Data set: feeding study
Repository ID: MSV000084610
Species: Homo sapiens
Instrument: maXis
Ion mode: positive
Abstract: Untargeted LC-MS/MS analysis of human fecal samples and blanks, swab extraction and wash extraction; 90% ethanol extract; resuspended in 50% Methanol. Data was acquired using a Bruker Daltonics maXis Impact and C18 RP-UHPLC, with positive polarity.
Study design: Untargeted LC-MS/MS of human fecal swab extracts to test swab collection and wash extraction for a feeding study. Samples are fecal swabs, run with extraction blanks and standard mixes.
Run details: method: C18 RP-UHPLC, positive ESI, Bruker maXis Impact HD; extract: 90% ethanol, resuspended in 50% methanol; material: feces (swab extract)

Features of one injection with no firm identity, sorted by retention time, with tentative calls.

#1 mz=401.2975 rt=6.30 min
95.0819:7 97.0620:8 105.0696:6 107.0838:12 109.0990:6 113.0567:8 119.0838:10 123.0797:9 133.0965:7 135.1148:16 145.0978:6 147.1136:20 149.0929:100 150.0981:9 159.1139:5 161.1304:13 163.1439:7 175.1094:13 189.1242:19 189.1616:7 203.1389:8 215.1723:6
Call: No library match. No confident formula. By mass alone: 133.0965 C5H13N2O2+, 105.0696 C8H9+.

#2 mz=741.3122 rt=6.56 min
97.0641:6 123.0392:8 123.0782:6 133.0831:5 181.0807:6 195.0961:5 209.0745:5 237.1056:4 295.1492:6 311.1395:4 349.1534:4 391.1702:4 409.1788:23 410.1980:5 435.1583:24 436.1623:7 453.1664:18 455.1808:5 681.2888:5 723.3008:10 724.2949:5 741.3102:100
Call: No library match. No confident formula. Precursor loses H2O to 723.3008, C2H4O2 to 681.2888.

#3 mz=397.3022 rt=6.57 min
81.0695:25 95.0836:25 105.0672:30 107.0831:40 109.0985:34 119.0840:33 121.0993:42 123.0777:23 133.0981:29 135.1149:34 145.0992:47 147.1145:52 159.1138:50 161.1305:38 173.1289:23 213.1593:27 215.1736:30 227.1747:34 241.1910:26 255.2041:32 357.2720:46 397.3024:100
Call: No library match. No confident formula. By mass alone: 81.0695 C6H9+.
